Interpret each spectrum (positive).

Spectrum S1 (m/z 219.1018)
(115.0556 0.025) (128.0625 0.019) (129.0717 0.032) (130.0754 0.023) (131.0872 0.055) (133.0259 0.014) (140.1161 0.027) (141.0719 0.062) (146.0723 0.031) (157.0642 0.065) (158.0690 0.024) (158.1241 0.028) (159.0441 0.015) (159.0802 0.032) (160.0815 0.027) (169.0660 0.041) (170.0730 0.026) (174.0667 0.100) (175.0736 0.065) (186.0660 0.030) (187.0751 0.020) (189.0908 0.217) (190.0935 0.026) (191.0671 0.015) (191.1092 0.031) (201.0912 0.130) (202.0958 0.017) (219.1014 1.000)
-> Ion formula C13H15O3+; adduct and structure open. A better scan would help confirm this. Confidence 0.98. Retention 2.6 min.
Peak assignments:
- 146.0723: C10H10O+•
- 157.0642: C11H9O+ (C2H6O2 lost)
- 159.0441: C10H7O2+ (C3H8O lost)
- 159.0802: C11H11O+ (C2H4O2 lost)
- 170.0730: C12H10O+•
- 174.0667: C11H10O2+•
- 187.0751: C12H11O2+ (CH4O lost)
- 189.0908: C12H13O2+ (CH2O lost)
- 201.0912: C13H13O2+ (H2O lost)
- 219.1014: C13H15O3+ (precursor)

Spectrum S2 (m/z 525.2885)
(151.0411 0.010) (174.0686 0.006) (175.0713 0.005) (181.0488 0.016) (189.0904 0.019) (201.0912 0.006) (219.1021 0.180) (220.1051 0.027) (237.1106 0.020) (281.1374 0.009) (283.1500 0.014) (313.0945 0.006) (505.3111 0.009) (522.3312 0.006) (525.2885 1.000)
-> [M+Na]+ of C22H46O12, probably undecaethylene glycol, OCCOCCOCCOCCOCCOCCOCCOCCOCCOCCOCCO. This ion alone may not settle the call. Confidence 0.82. Retention 2.6 min.
Peak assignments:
- 181.0488: C9H9O4+
- 189.0904: C12H13O2+
- 219.1021: C13H15O3+
- 237.1106: C13H17O4+
- 281.1374: C15H21O5+
- 525.2885: C22H46NaO12+ (precursor)

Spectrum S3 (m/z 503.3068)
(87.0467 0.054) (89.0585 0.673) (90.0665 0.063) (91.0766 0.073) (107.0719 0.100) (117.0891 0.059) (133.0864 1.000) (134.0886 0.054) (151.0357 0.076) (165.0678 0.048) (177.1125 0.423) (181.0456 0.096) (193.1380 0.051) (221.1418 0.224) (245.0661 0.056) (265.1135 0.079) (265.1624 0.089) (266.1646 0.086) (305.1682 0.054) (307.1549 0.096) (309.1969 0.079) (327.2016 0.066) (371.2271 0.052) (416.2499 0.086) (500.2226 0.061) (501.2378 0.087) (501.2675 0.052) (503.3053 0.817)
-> [M+H]+ of C22H46O12, probably undecaethylene glycol, OCCOCCOCCOCCOCCOCCOCCOCCOCCOCCOCCO. A better scan would help confirm this. Confidence 0.78. Retention 2.6 min.
Candidates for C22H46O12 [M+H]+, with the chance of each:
- undecaethylene glycol, OCCOCCOCCOCCOCCOCCOCCOCCOCCOCCOCCO 0.78
- none of these 0.22
Peak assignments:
- 133.0864: C6H13O3+ (piece *CCOCCOCCO)
- 177.1125: C8H17O4+ (piece *CCOCCOCCOCCO)
- 245.0661: C10H13O7+
- 327.2016: C14H31O8+ (piece *OCCOCCOCCOCCOCCOCCOCCO)
- 371.2271: C16H35O9+ (piece *OCCOCCOCCOCCOCCOCCOCCOCCO)
- 503.3053: C22H47O12+ (precursor)

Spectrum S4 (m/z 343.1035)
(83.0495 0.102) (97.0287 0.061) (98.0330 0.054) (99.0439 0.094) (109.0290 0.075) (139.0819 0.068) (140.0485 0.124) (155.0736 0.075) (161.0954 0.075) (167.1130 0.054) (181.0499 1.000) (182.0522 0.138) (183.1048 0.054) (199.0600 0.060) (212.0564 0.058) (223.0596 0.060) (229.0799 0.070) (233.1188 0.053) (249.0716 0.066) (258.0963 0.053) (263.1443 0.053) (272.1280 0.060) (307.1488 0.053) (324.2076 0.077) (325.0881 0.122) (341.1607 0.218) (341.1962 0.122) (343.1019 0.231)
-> Ion C15H19O9+, likely [M+H]+ of C15H18O9; structure open. A better scan would help confirm this. Confidence 0.76. Retention 2.6 min.
Peak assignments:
- 83.0495: C5H7O+
- 97.0287: C5H5O2+
- 99.0439: C5H7O2+
- 109.0290: C6H5O2+
- 161.0954: C11H13O+
- 181.0499: C9H9O4+
- 199.0600: C9H11O5+
- 223.0596: C11H11O5+
- 343.1019: C15H19O9+ (precursor)

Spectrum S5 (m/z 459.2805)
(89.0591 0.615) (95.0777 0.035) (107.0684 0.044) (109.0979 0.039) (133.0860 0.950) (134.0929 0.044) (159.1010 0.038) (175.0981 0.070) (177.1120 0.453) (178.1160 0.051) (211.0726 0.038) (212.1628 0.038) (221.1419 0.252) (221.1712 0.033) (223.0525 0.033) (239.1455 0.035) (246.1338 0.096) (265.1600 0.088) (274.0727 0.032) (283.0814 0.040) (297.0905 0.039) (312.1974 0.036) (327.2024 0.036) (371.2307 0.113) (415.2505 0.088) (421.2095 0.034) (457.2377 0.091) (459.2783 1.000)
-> [M+H]+ of C20H42O11, probably decaethylene glycol, OCCOCCOCCOCCOCCOCCOCCOCCOCCOCCO. A better scan would help confirm this. Confidence 0.77. Retention 2.5 min.
Candidates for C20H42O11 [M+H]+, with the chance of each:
- decaethylene glycol, OCCOCCOCCOCCOCCOCCOCCOCCOCCOCCO 0.77
- none of these 0.23
Peak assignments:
- 89.0591: C4H9O2+ (piece *CCOCCO)
- 133.0860: C6H13O3+ (piece *CCOCCOCCO)
- 159.1010: C8H15O3+
- 177.1120: C8H17O4+ (piece *CCOCCOCCOCCO)
- 459.2783: C20H43O11+ (precursor)

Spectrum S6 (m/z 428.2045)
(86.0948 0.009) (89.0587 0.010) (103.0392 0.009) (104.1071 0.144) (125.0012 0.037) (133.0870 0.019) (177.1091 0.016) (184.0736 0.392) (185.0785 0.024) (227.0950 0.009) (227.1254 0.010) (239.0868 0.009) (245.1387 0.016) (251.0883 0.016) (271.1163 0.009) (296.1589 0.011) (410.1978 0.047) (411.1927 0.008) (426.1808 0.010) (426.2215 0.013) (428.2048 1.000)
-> Tentatively the lipid LPC 9:1;O2 (C17H34NO9P, [M+H]+). A better scan would help confirm this. Confidence 0.69. Retention 2.4 min.
Peak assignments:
- 104.1071: C5H14NO+
- 184.0736: C5H15NO4P+
- 428.2048: C17H35NO9P+ (precursor)

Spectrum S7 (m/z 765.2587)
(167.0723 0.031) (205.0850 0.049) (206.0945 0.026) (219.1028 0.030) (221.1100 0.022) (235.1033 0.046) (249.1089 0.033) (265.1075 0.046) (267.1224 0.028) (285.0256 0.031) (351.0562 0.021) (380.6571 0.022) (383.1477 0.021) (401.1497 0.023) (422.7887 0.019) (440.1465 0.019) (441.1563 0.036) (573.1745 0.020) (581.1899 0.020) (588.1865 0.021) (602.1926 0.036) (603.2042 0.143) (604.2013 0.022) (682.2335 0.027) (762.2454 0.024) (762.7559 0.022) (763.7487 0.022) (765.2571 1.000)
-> [M+Na]+ of C34H46O18; a weak lead is Eleutheroside E, COc1cc(C2OCC3C(c4cc(OC)c(OC5OC(CO)C(O)C(O)C5O)c(OC)c4)OCC23)cc(OC)c1OC1OC(CO)C(O)C(O)C1O or something close to it. A better scan would help confirm this. Confidence 0.54. Retention 2.5 min.
Candidates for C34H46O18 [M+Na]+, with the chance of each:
- Eleutheroside E, COc1cc(C2OCC3C(c4cc(OC)c(OC5OC(CO)C(O)C(O)C5O)c(OC)c4)OCC23)cc(OC)c1OC1OC(CO)C(O)C(O)C1O 0.54
- COc1cc(C2OCC3C(c4cc(OC)c(OC5OC(CO)C(O)C(O)C5O)c(OC)c4)OCC23)cc(CO)c1OC1OC(CO)C(O)C(O)C1O 0.03
- none of these 0.43
Peak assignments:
- 205.0850: C12H13O3+
- 249.1089: C12H18NaO4+
- 265.1075: C14H17O5+
- 267.1224: C14H19O5+
- 351.0562: C12H15O12+
- 383.1477: C22H23O6+
- 440.1465: C24H24O8+•
- 441.1563: C15H30NaO13+
- 603.2042: C28H36NaO13+
- 604.2013: C26H36O16+•
- 765.2571: C34H46NaO18+ (precursor)

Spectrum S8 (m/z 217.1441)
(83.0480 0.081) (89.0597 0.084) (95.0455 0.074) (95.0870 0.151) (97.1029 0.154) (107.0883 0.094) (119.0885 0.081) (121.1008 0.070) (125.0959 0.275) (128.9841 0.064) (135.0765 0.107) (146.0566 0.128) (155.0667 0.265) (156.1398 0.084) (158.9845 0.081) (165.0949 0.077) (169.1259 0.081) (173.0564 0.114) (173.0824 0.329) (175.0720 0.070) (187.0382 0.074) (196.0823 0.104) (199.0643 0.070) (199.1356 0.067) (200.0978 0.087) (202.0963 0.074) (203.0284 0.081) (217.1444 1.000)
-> Tentative composition C11H21O4+. A better scan would help confirm this. Retention 2.5 min.

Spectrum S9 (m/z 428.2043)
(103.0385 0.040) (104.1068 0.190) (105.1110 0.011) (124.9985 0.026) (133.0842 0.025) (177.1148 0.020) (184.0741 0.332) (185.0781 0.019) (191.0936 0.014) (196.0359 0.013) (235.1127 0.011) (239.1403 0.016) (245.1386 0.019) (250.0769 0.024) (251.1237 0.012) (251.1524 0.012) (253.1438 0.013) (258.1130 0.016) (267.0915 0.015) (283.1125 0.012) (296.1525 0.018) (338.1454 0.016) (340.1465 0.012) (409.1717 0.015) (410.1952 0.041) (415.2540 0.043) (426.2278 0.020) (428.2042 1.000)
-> Tentative composition C17H35NO9P+. Retention 2.4 min.

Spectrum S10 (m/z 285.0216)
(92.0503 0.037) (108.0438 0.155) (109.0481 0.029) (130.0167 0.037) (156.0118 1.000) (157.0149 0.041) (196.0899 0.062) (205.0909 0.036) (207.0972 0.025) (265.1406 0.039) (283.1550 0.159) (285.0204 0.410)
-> Tentatively Sulfaclozine, Nc1ccc(S(=O)(=O)Nc2cncc(Cl)n2)cc1 (C10H9ClN4O2S, [M+H]+). Class: Benzene and substituted derivatives. A better scan would help confirm this. Confidence 0.54. Retention 2.4 min.
Candidates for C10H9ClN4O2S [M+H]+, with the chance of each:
- Sulfaclozine, Nc1ccc(S(=O)(=O)Nc2cncc(Cl)n2)cc1 0.54
- Sulfachloropyridazine, Nc1ccc(S(=O)(=O)Nc2ccc(Cl)nn2)cc1 0.32
- none of these 0.14
Peak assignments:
- 108.0438: C6H6NO+
- 156.0118: C6H6NO2S+
- 285.0204: C10H10ClN4O2S+ (precursor)

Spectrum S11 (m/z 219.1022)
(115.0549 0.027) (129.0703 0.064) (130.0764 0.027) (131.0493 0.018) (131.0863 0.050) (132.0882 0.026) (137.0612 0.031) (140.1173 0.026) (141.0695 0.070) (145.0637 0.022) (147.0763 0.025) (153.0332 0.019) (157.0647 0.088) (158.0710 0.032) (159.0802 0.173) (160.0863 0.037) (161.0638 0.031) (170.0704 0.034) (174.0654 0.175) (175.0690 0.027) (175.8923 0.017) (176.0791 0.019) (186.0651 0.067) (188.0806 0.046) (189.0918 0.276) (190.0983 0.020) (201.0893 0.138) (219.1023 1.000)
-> Ion formula C13H15O3+; adduct and structure open. A better scan would help confirm this. Retention 2.6 min.

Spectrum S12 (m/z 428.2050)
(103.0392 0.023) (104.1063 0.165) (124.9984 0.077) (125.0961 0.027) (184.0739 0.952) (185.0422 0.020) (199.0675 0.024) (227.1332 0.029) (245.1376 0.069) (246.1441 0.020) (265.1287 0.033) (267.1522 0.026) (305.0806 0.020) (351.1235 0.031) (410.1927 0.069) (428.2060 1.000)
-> Tentatively the lipid LPC 9:1;O2 (C17H34NO9P, [M+H]+). A better scan would help confirm this. Confidence 0.69. Retention 2.5 min.
Peak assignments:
- 104.1063: C5H14NO+
- 184.0739: C5H15NO4P+
- 245.1376: C12H21O5+
- 410.1927: C17H33NO8P+ (H2O lost)
- 428.2060: C17H35NO9P+ (precursor)

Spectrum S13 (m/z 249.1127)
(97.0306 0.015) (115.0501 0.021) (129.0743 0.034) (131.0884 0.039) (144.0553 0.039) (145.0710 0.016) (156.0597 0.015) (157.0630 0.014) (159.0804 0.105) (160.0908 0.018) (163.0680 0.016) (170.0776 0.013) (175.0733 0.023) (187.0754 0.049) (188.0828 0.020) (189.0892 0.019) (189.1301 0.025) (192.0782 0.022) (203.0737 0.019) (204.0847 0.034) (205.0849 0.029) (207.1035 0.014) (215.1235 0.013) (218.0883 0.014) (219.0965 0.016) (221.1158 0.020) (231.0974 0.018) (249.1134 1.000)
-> By mass alone: 144.0553 C8H6N3+, 115.0501 C4H7N2O2+. Retention 2.5 min.

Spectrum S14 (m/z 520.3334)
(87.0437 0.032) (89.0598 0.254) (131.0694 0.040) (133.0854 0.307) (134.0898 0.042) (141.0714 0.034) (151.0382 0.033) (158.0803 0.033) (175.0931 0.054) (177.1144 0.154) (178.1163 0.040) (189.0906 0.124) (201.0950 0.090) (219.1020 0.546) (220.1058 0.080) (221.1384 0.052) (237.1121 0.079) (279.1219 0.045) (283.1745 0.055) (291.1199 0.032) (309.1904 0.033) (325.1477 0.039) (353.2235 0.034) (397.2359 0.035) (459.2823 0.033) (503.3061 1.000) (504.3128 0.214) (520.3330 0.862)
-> [M+NH4]+ of C22H46O12, probably undecaethylene glycol, OCCOCCOCCOCCOCCOCCOCCOCCOCCOCCOCCO. Confidence 0.82. Retention 2.6 min.
Candidates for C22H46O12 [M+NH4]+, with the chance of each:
- undecaethylene glycol, OCCOCCOCCOCCOCCOCCOCCOCCOCCOCCOCCO 0.82
- none of these 0.18
Peak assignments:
- 89.0598: C4H9O2+ (piece *CCOCCO)
- 131.0694: C6H11O3+
- 133.0854: C6H13O3+ (piece *CCOCCOCCO)
- 177.1144: C11H15NO+•
- 189.0906: C12H13O2+
- 219.1020: C13H15O3+
- 221.1384: C10H21O5+ (piece *CCOCCOCCOCCOCCO)
- 237.1121: C13H17O4+
- 279.1219: C15H19O5+
- 283.1745: C12H27O7+ (piece *OCCOCCOCCOCCOCCOCCO)
- 503.3061: C22H47O12+ (NH3 lost)
- 520.3330: C22H50NO12+ (precursor)

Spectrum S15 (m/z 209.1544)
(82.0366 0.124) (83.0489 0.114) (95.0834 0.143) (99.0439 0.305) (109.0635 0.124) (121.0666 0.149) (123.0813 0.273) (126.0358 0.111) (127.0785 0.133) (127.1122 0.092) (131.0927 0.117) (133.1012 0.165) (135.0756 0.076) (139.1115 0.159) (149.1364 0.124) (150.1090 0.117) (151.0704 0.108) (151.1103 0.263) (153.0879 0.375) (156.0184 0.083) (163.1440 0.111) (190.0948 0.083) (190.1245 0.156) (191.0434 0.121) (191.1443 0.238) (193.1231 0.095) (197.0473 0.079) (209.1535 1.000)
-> Ion formula C13H21O2+; adduct and structure open. A better scan would help confirm this. Retention 2.5 min.

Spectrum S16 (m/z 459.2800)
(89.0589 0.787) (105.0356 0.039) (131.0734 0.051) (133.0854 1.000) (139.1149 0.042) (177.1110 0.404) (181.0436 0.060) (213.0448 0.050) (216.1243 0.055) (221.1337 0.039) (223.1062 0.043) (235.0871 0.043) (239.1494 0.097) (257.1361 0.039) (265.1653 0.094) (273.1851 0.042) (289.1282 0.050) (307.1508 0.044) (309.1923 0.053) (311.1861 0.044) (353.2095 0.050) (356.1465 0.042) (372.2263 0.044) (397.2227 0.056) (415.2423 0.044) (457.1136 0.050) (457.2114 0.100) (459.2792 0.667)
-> [M+H]+ of C20H42O11, probably decaethylene glycol, OCCOCCOCCOCCOCCOCCOCCOCCOCCOCCO. Class: Organooxygen compounds. Confidence 0.82. Retention 2.5 min.
Candidates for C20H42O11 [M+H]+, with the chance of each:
- decaethylene glycol, OCCOCCOCCOCCOCCOCCOCCOCCOCCOCCO 0.82
- none of these 0.18
Peak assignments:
- 89.0589: C4H9O2+ (piece *CCOCCO)
- 133.0854: C6H13O3+ (piece *CCOCCOCCO)
- 177.1110: C8H17O4+ (piece *CCOCCOCCOCCO)
- 239.1494: C10H23O6+ (piece *OCCOCCOCCOCCOCCO)
- 265.1653: C12H25O6+ (piece *CCOCCOCCOCCOCCOCCO)
- 311.1861: C17H27O5+
- 459.2792: C20H43O11+ (precursor)

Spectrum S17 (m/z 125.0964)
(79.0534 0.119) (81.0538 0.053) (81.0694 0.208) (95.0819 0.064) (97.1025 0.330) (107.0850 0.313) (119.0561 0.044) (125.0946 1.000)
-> Ion C8H13O+, likely [M+H]+ of C8H12O; structure open. A better scan would help confirm this. Confidence 0.76. Retention 2.5 min.
Candidates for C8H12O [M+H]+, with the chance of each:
- 2,2,3-trimethylcyclopent-3-en-1-one, CC1=CCC(=O)C1(C)C 0.08
- 2E,7-Octadienal, C=CCCCC=CC=O 0.05
- 2-methylidenecyclohexane-1-carbaldehyde, C=C1CCCCC1C=O 0.04
- none of these 0.83
Peak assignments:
- 79.0534: C6H7+ (C2H6O lost)
- 81.0694: C6H9+ (C2H4O lost)
- 107.0850: C8H11+ (H2O lost)
- 125.0946: C8H13O+ (precursor)

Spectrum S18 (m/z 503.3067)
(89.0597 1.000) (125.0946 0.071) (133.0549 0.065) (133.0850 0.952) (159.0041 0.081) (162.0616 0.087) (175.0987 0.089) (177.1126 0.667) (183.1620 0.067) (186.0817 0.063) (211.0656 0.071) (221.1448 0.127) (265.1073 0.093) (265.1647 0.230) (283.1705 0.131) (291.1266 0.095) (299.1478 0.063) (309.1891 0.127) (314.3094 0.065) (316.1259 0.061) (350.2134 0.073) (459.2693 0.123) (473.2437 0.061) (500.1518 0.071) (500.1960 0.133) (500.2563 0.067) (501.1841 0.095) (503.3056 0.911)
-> [M+H]+ of C22H46O12, probably undecaethylene glycol, OCCOCCOCCOCCOCCOCCOCCOCCOCCOCCOCCO. Class: Organooxygen compounds. Confidence 0.83. Retention 2.6 min.
Candidates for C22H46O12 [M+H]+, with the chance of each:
- undecaethylene glycol, OCCOCCOCCOCCOCCOCCOCCOCCOCCOCCOCCO 0.83
- none of these 0.17
Peak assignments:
- 89.0597: C4H9O2+ (piece *CCOCCO)
- 133.0850: C6H13O3+ (piece *CCOCCOCCO)
- 177.1126: C8H17O4+ (piece *CCOCCOCCOCCO)
- 265.1073: C14H17O5+
- 265.1647: C12H25O6+ (piece *CCOCCOCCOCCOCCOCCO)
- 309.1891: C14H29O7+ (piece *CCOCCOCCOCCOCCOCCOCCO)
- 503.3056: C22H47O12+ (precursor)

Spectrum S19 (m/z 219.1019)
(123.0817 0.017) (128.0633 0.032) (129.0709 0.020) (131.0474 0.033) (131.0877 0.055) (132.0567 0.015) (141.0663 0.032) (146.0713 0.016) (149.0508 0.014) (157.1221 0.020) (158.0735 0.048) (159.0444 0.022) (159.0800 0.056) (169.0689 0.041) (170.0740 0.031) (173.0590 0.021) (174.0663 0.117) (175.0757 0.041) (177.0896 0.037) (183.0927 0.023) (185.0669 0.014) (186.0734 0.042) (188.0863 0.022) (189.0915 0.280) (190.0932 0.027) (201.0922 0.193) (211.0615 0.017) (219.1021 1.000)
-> Ion formula C13H15O3+; adduct and structure open. A better scan would help confirm this. Retention 2.6 min.
